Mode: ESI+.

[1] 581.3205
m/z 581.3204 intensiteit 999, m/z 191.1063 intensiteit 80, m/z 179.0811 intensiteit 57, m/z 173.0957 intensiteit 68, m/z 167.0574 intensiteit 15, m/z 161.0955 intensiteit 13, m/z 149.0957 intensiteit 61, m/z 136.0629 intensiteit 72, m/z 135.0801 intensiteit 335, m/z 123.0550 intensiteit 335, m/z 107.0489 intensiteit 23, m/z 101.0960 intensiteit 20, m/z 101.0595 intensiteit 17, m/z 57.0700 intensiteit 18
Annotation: Likely formula C33H45N2O7 ([M]+, ion C33H45N2O7+). Likely class: Benzene and substituted derivatives. (p = 0.74). tR 5.1 min.
Assigned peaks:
- 581.3204 precursor
- 191.1063 C12H15O2+
- 179.0811 C9H11N2O2+
- 173.0957 C12H13O+
- 161.0955 C11H13O+
- 149.0957 C10H13O+
- 136.0629 C7H8N2O+•
- 135.0801 C9H11O+
- 123.0550 C6H7N2O+
- 107.0489 C7H7O+
- 101.0960 C6H13O+
- 101.0595 C5H9O2+
- 57.0700 C4H9+

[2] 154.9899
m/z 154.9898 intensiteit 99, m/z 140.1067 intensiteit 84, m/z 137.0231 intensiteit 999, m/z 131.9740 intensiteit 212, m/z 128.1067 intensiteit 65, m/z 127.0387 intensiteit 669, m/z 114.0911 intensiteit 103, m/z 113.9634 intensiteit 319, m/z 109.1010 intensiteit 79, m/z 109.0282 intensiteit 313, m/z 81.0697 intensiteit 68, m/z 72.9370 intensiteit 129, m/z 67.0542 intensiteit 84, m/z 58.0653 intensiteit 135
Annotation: Likely iron adduct ion: FeC4H7N2O+. A better scan would help confirm this. (p = 0.91). tR 5.1 min.

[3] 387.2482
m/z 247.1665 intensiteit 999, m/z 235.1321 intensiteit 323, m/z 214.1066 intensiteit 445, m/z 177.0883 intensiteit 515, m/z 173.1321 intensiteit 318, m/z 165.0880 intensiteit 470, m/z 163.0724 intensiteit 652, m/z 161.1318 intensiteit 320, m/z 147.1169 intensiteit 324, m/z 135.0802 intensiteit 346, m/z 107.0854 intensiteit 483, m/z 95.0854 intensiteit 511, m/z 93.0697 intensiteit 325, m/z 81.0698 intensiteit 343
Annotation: Small ions: 173.1321 C13H17+, 161.1318 C12H17+, 147.1169 C11H15+, 135.0802 C9H11O+, 107.0854 C8H11+, 95.0854 C7H11+, 93.0697 C7H9+, 81.0698 C6H9+. tR 5.1 min.

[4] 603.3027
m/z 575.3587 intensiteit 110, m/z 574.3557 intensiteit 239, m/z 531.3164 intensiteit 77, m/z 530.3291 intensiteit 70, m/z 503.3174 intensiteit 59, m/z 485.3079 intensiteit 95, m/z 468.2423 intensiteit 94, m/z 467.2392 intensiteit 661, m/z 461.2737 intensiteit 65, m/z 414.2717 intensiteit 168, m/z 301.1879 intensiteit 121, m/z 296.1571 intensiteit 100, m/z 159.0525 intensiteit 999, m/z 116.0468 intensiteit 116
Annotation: Best ion formula, uncertain: C33H44N2NaO7+. This ion alone may not settle the call. (p = 0.73). tR 5.1 min.
Assigned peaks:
- 531.3164 C31H44N2NaO4+ loss of C2O3
- 467.2392 C26H36NaO6+
- 414.2717 C21H38N2O6+•
- 301.1879 C16H26N2NaO2+
- 159.0525 C7H8N2NaO+
- 116.0468 C6H7NNa+

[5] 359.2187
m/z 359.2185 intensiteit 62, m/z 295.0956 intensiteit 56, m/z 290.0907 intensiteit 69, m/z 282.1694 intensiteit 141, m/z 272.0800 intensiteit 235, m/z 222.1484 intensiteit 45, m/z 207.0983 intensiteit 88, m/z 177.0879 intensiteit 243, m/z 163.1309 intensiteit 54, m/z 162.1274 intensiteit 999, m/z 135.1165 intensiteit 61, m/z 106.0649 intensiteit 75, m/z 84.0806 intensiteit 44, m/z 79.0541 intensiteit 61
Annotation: Small ions: 162.1274 C11H16N+, 135.1165 C10H15+, 106.0649 C7H8N+, 79.0541 C6H7+. tR 5.1 min.

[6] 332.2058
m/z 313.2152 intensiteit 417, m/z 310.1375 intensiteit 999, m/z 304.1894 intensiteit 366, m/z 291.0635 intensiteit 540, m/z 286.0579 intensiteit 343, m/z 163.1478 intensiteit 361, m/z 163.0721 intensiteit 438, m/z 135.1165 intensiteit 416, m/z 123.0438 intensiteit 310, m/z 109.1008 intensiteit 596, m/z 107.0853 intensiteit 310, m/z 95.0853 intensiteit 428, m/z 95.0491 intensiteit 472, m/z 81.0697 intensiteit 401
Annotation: Best ion formula, uncertain: C16H30NO6+. A better scan would help confirm this. (p = 0.82). tR 5.1 min.
Assigned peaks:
- 163.1478 C12H19+
- 135.1165 C10H15+
- 123.0438 C7H7O2+
- 109.1008 C8H13+
- 107.0853 C8H11+
- 95.0853 C7H11+
- 95.0491 C6H7O+
- 81.0697 C6H9+

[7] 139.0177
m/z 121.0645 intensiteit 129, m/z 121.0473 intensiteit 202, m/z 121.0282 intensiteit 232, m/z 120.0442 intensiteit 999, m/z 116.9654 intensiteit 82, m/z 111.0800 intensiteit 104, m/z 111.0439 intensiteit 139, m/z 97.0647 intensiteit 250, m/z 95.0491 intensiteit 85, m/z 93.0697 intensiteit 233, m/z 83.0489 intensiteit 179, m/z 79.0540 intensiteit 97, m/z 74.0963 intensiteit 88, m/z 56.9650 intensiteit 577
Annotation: Likely calcium adduct ion: CaC4H7N2O+. A better scan would help confirm this. (p = 0.77). tR 5.1 min.

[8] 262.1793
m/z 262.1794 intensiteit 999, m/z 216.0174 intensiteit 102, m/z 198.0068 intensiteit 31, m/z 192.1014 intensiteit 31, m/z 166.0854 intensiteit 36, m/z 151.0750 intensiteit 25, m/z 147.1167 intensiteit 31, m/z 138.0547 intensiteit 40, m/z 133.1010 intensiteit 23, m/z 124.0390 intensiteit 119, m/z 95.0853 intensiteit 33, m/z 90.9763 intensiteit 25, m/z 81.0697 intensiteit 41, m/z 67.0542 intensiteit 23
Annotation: Best ion formula, uncertain: C16H24NO2+. (p = 0.81). tR 5.1 min.
Assigned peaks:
- 262.1794 precursor
- 192.1014 C11H14NO2+ loss of C5H10
- 166.0854 C9H12NO2+ loss of C7H12
- 151.0750 C9H11O2+
- 147.1167 C11H15+
- 138.0547 C7H8NO2+
- 133.1010 C10H13+
- 124.0390 C6H6NO2+
- 95.0853 C7H11+
- 81.0697 C6H9+
- 67.0542 C5H7+

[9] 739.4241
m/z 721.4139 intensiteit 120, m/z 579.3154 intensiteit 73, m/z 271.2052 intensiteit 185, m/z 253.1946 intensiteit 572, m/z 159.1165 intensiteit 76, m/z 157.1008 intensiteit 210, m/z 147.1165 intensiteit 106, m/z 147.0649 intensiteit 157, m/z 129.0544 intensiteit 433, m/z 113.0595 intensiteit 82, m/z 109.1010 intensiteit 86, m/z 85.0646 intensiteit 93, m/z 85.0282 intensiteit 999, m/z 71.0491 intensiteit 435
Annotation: [M+H]+ of C39H62O13; a weak lead is CC1OC(OC2C(OC3CCC4(C)C(=CCC5C4CCC4(C)C5CC5OC6(CCC(CO)CO6)C(C)C54)C3)OC(CO)C(O)C2O)C(O)C(O)C1O or something close to it. Likely class: Steroids and steroid derivatives. (p = 0.52). tR 5.1 min.
Assigned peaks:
- 721.4139 C39H61O12+ loss of H2O
- 579.3154 C31H47O10+
- 271.2052 C19H27O+
- 253.1946 C19H25+
- 159.1165 C12H15+
- 157.1008 C12H13+
- 147.1165 C11H15+
- 147.0649 C6H11O4+
- 129.0544 C6H9O3+
- 113.0595 C6H9O2+
- 109.1010 C8H13+
- 85.0646 C5H9O+
- 85.0282 C4H5O2+
- 71.0491 C4H7O+

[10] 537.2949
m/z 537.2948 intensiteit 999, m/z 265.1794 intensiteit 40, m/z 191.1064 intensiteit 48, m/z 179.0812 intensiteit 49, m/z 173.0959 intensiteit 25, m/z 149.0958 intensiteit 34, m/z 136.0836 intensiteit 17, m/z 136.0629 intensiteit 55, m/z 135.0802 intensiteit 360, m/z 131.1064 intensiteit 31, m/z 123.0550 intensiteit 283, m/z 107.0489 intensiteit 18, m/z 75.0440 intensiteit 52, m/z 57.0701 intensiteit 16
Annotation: Best ion formula, uncertain: C31H41N2O6+. (p = 0.58). tR 5.1 min.
Assigned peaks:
- 537.2948 precursor
- 265.1794 C16H25O3+
- 191.1064 C12H15O2+
- 179.0812 C9H11N2O2+
- 173.0959 C12H13O+
- 149.0958 C10H13O+
- 136.0629 C7H8N2O+•
- 135.0802 C9H11O+
- 131.1064 C7H15O2+
- 123.0550 C6H7N2O+
- 107.0489 C7H7O+
- 75.0440 C3H7O2+
- 57.0701 C4H9+

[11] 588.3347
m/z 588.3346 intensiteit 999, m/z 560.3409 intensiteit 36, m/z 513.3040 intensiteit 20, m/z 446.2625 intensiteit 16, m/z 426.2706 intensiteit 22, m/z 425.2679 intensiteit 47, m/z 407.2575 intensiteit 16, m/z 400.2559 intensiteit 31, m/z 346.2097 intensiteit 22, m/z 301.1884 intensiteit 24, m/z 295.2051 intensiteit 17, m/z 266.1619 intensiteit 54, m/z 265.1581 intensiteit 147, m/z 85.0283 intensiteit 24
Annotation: Likely formula C28H47N5O7 ([M+Na]+, ion C28H47N5NaO7+). Likely class: Peptidomimetics. A better scan would help confirm this. (p = 0.87). tR 5.1 min.
Assigned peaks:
- 588.3346 precursor
- 560.3409 C27H47N5NaO6+ loss of CO
- 513.3040 C26H42N4NaO5+ loss of C2H5NO2
- 346.2097 C17H29N3NaO3+
- 301.1884 C16H26N2NaO2+
- 295.2051 C21H27O+
- 265.1581 C19H21O+
- 85.0283 C4H5O2+

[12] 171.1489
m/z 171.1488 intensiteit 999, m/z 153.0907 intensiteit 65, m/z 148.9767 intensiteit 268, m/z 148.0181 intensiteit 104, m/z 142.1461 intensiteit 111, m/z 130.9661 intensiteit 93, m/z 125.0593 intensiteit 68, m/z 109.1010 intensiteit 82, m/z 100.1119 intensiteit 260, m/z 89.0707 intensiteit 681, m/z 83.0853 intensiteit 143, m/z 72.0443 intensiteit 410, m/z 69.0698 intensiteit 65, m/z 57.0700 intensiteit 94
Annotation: Likely formula C9H18N2O ([M+H]+, ion C9H19N2O+). (p = 0.86). tR 5.1 min.
Assigned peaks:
- 171.1488 precursor
- 109.1010 C8H13+ loss of CH6N2O
- 100.1119 C6H14N+ loss of C3H5NO
- 89.0707 C3H9N2O+ loss of C6H10
- 83.0853 C6H11+ loss of C3H8N2O
- 72.0443 C3H6NO+ loss of C6H13N
- 69.0698 C5H9+
- 57.0700 C4H9+

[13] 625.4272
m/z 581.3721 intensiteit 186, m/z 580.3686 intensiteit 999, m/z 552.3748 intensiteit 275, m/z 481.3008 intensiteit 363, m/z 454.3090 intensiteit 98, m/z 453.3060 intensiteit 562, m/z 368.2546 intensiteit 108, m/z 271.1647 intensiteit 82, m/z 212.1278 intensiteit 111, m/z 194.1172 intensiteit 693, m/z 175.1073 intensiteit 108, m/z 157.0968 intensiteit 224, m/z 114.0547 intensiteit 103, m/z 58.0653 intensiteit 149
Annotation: Likely formula C31H53N5O7 ([M+NH4]+, ion C31H57N6O7+). (p = 0.77). tR 5.2 min.
Candidates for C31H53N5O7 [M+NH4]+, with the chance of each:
- CCC(C)C1NC(=O)C2CCCN2C(=O)C(C(C)CC)OC(=O)CCNC(=O)C(C)N(C)C(=O)C(C(C)CC)N(C)C1=O, p=0.19
- not listed, p=0.81
Assigned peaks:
- 580.3686 C29H50N5O7+ loss of C2H7N
- 552.3748 C28H50N5O6+ loss of C3H7NO
- 481.3008 C24H41N4O6+
- 453.3060 C23H41N4O5+
- 368.2546 C19H34N3O4+
- 271.1647 C13H23N2O4+
- 212.1278 C11H18NO3+
- 194.1172 C11H16NO2+
- 175.1073 C7H15N2O3+
- 157.0968 C7H13N2O2+
- 114.0547 C5H8NO2+
- 58.0653 C3H8N+

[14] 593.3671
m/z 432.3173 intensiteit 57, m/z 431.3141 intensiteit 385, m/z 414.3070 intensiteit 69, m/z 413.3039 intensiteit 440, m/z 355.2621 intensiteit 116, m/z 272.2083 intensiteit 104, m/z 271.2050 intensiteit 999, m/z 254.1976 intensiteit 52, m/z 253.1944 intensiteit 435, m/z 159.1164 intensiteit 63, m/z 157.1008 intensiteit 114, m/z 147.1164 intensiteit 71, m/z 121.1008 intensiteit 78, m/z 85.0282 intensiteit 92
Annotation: [M+H]+ of C33H52O9; a weak lead is CC1C2C(CC3C4CC=C5CC(O)CCC5(C)C4CCC32C)OC12CCC(C)(COC1OC(CO)C(O)C(O)C1O)O2 or something close to it. Likely class: Steroids and steroid derivatives. (p = 0.50). tR 5.2 min.
Assigned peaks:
- 431.3141 C27H43O4+
- 413.3039 C27H41O3+
- 355.2621 C24H35O2+
- 271.2050 C19H27O+
- 253.1944 C19H25+
- 159.1164 C12H15+
- 157.1008 C12H13+
- 147.1164 C11H15+
- 121.1008 C9H13+
- 85.0282 C4H5O2+

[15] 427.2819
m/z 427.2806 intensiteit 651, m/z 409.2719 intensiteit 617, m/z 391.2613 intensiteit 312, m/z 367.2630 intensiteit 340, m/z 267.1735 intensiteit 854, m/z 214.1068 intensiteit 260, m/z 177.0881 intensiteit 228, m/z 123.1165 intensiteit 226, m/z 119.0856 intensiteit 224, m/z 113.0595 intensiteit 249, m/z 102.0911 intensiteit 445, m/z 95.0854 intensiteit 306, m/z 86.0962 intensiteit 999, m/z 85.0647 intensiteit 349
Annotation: Mass differences fit H2O to 409.2719, 2 H2O to 391.2613. Small ions: 123.1165 C9H15+, 119.0856 C9H11+, 113.0595 C6H9O2+, 102.0911 C5H12NO+, 95.0854 C7H11+, 86.0962 C5H12N+, 85.0647 C5H9O+. Possible markers: 86.0962 (leucine or isoleucine immonium). tR 5.2 min.

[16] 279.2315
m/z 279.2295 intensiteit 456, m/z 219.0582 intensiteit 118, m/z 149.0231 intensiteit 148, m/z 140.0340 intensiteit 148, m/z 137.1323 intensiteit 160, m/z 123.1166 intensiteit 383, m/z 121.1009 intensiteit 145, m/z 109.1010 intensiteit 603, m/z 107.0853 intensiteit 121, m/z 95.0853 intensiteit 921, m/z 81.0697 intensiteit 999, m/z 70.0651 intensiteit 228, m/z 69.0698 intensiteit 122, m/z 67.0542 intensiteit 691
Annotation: Small ions: 137.1323 C10H17+, 123.1166 C9H15+, 121.1009 C9H13+, 109.1010 C8H13+, 107.0853 C8H11+, 95.0853 C7H11+, 81.0697 C6H9+, 70.0651 C4H8N+, 69.0698 C5H9+, 67.0542 C5H7+. Possible markers: 70.0651 (proline immonium). tR 5.3 min.

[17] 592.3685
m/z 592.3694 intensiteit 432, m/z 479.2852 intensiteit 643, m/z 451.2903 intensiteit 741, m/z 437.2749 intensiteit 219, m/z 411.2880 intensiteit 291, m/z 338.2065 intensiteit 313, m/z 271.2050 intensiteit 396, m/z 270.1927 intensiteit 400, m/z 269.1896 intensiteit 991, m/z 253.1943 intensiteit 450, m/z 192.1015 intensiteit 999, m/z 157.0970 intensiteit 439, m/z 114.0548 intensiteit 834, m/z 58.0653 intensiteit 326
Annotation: [M+H]+ of C30H49N5O7; probably Destruxin A4, C=CCC1OC(=O)CCNC(=O)C(C)N(C)C(=O)C(C(C)CC)N(C)C(=O)C(C(C)CC)NC(=O)C2CCCN2C1=O or a near isomer. Likely class: Peptidomimetics. (p = 0.83). tR 5.3 min.
Assigned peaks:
- 592.3694 precursor
- 479.2852 C24H39N4O6+
- 451.2903 C23H39N4O5+
- 437.2749 C22H37N4O5+
- 411.2880 C27H39O3+
- 338.2065 C17H28N3O4+
- 271.2050 C19H27O+
- 269.1896 C19H25O+
- 253.1943 C19H25+
- 192.1015 C11H14NO2+
- 157.0970 C7H13N2O2+
- 114.0548 C5H8NO2+
- 58.0653 C3H8N+

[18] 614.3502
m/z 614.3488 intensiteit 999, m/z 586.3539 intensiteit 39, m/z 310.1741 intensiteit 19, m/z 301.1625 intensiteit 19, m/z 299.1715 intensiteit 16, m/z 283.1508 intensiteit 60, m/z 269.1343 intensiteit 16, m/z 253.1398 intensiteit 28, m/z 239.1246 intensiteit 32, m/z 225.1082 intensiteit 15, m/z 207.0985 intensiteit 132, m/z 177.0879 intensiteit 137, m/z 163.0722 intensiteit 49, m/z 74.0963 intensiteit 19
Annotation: Likely formula C30H49N5O7 ([M+Na]+, ion C30H49N5NaO7+). Likely class: Peptidomimetics. A better scan would help confirm this. (p = 0.88). tR 5.3 min.
Candidates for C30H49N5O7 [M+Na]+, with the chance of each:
- C=C(C)CC1OC(=O)CCNC(=O)C(C)N(C)C(=O)C(C(C)C)N(C)C(=O)C(C(C)CC)NC(=O)C2CCCN2C1=O (in silico), p=0.06
- Destruxin A1, C=CCC1OC(=O)CCNC(=O)C(C)N(C)C(=O)C(C(C)C)N(C)C(=O)C(C(C)CC)NC(=O)C2CCCCN2C1=O, p=0.04
- Roseotoxin B, C=CCC1OC(=O)CCN=C(O)C(C)N(C)C(=O)C(C(C)C)N(C)C(=O)C(C(C)CC)N=C(O)C2C(C)CCN2C1=O, p=0.04
- not listed, p=0.86
Assigned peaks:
- 614.3488 precursor
- 283.1508 C13H24NaO5+
- 269.1343 C9H21N2O7+
- 239.1246 C11H20NaO4+
- 225.1082 C7H17N2O6+
- 207.0985 C10H16NaO3+
- 177.0879 C9H14NaO2+
- 163.0722 C8H12NaO2+
- 74.0963 C4H12N+

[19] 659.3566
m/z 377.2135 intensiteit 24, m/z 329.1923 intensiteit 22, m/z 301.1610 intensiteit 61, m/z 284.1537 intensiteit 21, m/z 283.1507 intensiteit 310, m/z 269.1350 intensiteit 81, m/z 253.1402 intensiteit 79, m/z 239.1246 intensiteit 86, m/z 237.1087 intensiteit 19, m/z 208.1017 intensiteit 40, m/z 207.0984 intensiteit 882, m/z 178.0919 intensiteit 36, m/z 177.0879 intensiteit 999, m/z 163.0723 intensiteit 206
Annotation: Ranked ion formulas (unconfirmed): C35H56NaO8S+ (score 0.11, explains 93%). tR 5.3 min.

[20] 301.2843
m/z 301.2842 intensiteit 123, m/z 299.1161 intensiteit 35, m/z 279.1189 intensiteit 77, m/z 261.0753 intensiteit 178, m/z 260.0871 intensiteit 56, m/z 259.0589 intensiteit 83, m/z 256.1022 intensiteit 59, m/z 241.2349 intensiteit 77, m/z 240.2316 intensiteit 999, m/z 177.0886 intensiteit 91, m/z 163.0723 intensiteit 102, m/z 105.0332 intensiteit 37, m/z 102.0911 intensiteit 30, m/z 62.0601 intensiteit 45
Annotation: Likely formula C17H36N2O2 ([M+H]+, ion C17H37N2O2+). (p = 0.87). tR 5.3 min.
Candidates, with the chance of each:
- lauramidopropyl dimethylamine oxide, CCCCCCCCCCCC(=O)NCCC[N+](C)(C)[O-] as [M+H]+, p=0.30
- 3-(dodecanoylamino)propyl-hydroxy-dimethylazanium, CCCCCCCCCCCC(=O)NCCC[N+](C)(C)O as [M]+, p=0.05
- N-[3-(2-hydroxyethylamino)propyl]dodecanamide, CCCCCCCCCCCC(=O)NCCCNCCO as [M+H]+, p=0.04
- not listed, p=0.61
Assigned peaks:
- 301.2842 precursor
- 240.2316 C15H30NO+ loss of C2H7NO
- 62.0601 C2H8NO+

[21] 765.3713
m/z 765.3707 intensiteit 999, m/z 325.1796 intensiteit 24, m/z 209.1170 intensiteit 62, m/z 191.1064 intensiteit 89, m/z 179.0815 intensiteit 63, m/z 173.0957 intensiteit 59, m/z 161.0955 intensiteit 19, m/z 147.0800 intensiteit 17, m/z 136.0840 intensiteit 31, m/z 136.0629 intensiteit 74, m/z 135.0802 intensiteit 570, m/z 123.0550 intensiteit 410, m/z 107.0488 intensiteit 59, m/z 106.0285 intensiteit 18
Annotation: Small ions: 135.0802 C9H11O+, 123.0550 C6H7N2O+, 107.0488 C7H7O+. tR 5.3 min.

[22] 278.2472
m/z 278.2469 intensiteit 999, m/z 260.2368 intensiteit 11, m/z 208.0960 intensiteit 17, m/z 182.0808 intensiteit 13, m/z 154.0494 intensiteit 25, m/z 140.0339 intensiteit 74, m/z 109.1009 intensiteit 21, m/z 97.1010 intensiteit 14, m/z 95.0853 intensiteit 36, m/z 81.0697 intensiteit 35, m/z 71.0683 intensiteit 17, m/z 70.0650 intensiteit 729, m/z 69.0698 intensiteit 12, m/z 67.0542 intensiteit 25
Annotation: Likely formula C18H31NO ([M+H]+, ion C18H32NO+). (p = 0.73). tR 5.3 min.
Assigned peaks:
- 278.2469 precursor
- 95.0853 C7H11+
- 81.0697 C6H9+
- 70.0650 C4H8N+

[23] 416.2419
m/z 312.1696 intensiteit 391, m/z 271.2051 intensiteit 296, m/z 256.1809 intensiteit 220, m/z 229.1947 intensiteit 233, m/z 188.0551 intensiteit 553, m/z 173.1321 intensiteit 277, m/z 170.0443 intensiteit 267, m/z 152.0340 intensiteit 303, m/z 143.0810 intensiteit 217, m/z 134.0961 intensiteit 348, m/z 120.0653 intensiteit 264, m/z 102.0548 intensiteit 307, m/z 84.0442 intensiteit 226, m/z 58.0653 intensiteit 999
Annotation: Likely formula C24H33NO5 ([M+H]+, ion C24H34NO5+). A better scan would help confirm this. (p = 0.75). tR 5.4 min.
Assigned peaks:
- 271.2051 C19H27O+
- 256.1809 C18H24O+•
- 229.1947 C17H25+
- 188.0551 C7H10NO5+
- 173.1321 C13H17+
- 170.0443 C7H8NO4+
- 152.0340 C7H6NO3+
- 134.0961 C9H12N+
- 120.0653 C4H10NO3+
- 102.0548 C4H8NO2+
- 84.0442 C4H6NO+
- 58.0653 C3H8N+

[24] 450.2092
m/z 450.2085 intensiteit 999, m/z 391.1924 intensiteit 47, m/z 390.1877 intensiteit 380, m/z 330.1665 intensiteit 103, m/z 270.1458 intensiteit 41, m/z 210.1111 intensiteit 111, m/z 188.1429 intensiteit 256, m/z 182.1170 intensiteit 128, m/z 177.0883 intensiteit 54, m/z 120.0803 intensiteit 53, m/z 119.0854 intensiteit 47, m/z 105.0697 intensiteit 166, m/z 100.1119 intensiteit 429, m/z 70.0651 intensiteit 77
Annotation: Mass differences fit C2H4O2 to 390.1877. Small ions: 120.0803 C8H10N+, 119.0854 C9H11+, 105.0697 C8H9+, 100.1119 C6H14N+, 70.0651 C4H8N+. Possible markers: 70.0651 (proline immonium). tR 5.4 min.

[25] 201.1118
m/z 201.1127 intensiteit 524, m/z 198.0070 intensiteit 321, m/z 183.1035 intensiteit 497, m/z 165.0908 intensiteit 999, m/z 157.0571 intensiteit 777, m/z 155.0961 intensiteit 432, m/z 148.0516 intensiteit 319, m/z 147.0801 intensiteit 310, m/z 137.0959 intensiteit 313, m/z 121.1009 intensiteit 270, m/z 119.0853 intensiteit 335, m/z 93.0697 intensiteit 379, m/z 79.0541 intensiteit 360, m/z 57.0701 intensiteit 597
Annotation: Likely formula C10H16O4 ([M+H]+, ion C10H17O4+). (p = 0.80). tR 5.4 min.
Assigned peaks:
- 201.1127 precursor
- 165.0908 C10H13O2+ loss of 2 H2O
- 147.0801 C10H11O+ loss of 3 H2O
- 137.0959 C9H13O+ loss of CH2O2 + H2O
- 121.1009 C9H13+ loss of CH4O4
- 119.0853 C9H11+ loss of CH6O4
- 93.0697 C7H9+
- 79.0541 C6H7+
- 57.0701 C4H9+

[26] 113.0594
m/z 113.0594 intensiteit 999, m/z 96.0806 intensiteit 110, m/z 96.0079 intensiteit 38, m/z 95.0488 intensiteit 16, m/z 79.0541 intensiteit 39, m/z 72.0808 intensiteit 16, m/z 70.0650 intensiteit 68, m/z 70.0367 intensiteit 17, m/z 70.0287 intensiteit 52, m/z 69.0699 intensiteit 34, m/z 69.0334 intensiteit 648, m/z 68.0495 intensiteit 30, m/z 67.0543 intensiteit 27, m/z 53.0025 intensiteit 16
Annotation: Small ions: 79.0541 C6H7+, 70.0287 C3H4NO+, 69.0699 C5H9+, 69.0334 C4H5O+. tR 5.4 min.

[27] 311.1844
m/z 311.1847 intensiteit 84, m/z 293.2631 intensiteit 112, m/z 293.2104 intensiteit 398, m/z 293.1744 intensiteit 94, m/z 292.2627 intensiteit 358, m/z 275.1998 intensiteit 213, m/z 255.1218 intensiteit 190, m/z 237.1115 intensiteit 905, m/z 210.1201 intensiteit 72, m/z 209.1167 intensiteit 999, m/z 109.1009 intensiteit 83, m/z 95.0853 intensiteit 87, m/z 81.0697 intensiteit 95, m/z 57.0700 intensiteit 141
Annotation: Likely formula C17H26O5 ([M+H]+, ion C17H27O5+). (p = 0.86). tR 5.4 min.
Assigned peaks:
- 311.1847 precursor
- 293.1744 C17H25O4+ loss of H2O
- 255.1218 C13H19O5+ loss of C4H8
- 237.1115 C13H17O4+ loss of C4H10O
- 209.1167 C12H17O3+
- 109.1009 C8H13+
- 95.0853 C7H11+
- 81.0697 C6H9+
- 57.0700 C4H9+

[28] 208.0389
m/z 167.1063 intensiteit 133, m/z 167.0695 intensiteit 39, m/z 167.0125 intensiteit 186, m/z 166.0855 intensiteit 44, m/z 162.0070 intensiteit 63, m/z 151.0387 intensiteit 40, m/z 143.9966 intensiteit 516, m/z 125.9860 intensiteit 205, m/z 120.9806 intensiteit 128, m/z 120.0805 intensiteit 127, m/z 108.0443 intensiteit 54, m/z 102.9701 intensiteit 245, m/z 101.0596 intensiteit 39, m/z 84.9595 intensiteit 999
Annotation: Likely calcium adduct ion: CaC7H10N3O2+. (p = 0.63). tR 5.4 min.

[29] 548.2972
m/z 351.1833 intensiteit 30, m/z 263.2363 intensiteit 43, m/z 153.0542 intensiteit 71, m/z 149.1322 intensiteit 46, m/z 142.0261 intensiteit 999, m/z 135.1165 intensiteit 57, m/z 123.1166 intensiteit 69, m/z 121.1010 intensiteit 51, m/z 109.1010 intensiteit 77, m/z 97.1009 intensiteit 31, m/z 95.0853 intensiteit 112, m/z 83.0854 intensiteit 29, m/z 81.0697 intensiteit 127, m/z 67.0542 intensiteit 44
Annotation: [M+H]+ of C26H46NO9P; best candidate, uncertain: AKML D, CC1CCCC=CCCCCCCCCC(O)C(O)C2OC2C(OP(=O)(O)OCCN)CC=CC(=O)O1. (p = 0.67). tR 5.5 min.
Candidates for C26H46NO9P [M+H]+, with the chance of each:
- AKML D, CC1CCCC=CCCCCCCCCC(O)C(O)C2OC2C(OP(=O)(O)OCCN)CC=CC(=O)O1, p=0.67
- not listed, p=0.33
Assigned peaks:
- 263.2363 C18H31O+
- 153.0542 C8H9O3+
- 149.1322 C11H17+
- 142.0261 C2H9NO4P+
- 135.1165 C10H15+
- 123.1166 C9H15+
- 121.1010 C9H13+
- 109.1010 C8H13+
- 95.0853 C7H11+
- 81.0697 C6H9+
- 67.0542 C5H7+

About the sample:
Mass spectrometer: Q Exactive
This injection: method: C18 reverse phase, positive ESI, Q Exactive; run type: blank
Title: Chemical and Genetic Fungal Diversity
Repository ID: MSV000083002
